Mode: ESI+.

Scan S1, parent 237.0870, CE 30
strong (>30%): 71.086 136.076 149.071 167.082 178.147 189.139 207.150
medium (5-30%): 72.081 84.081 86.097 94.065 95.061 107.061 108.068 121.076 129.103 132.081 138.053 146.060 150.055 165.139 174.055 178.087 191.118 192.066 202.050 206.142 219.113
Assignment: Likely Formylkynurenine, NC(CC(=O)c1ccccc1NC=O)C(=O)O (C11H12N2O4, [M+H]+). This scan alone may not settle the call. (p = 0.71).
Structure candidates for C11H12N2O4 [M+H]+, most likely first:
  Formylkynurenine, NC(CC(=O)c1ccccc1NC=O)C(=O)O: 71%
  4-(2-aminophenyl)-2-formamido-4-oxobutanoic acid, Nc1ccccc1C(=O)CC(NC=O)C(=O)O: 11%
  something else: 18%
Peak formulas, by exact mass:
  84.081 C5H10N+
  94.065 C6H8N+
  95.061 C5H7N2+
  107.061 C6H7N2+
  121.076 C7H9N2+
  132.081 C9H10N+
  136.076 C8H10NO+
  146.060 C9H8NO+ (C2H5NO3 lost)
  149.071 C8H9N2O+ (C3H4O3 lost)
  150.055 C8H8NO2+ (*C(=O)c1ccccc1NC=O)
  167.082 C8H11N2O2+ (C3H2O2 lost)
  174.055 C10H8NO2+ (CH5NO2 lost)
  178.087 C10H12NO2+ (CHNO2 lost)
  192.066 C10H10NO3+ (CH3NO lost)
  202.050 C11H8NO3+ (H2O + NH3 lost)

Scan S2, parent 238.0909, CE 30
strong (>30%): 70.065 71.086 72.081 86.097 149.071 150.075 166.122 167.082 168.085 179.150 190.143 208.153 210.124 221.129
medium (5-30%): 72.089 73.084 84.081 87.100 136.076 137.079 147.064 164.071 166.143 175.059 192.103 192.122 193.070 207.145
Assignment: Ion formula probably C11H13N2O4+. What was isolated is the M+1 isotope of that ion.

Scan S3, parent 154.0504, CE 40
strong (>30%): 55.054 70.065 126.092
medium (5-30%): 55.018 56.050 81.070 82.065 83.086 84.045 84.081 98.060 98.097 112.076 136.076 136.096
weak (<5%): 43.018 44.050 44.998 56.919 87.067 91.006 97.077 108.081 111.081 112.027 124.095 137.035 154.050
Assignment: Ion formula probably C7H8NO3+. This scan alone may not settle the call.

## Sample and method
Source: Bacteroides uniformis
Mass spectrometer: Thermo Orbitrap Exploris 480
Study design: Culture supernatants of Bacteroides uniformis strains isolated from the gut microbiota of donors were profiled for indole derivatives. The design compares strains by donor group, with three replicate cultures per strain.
Material: culture supernatant
Medium: tryptic soy broth
Strain: strain G7
This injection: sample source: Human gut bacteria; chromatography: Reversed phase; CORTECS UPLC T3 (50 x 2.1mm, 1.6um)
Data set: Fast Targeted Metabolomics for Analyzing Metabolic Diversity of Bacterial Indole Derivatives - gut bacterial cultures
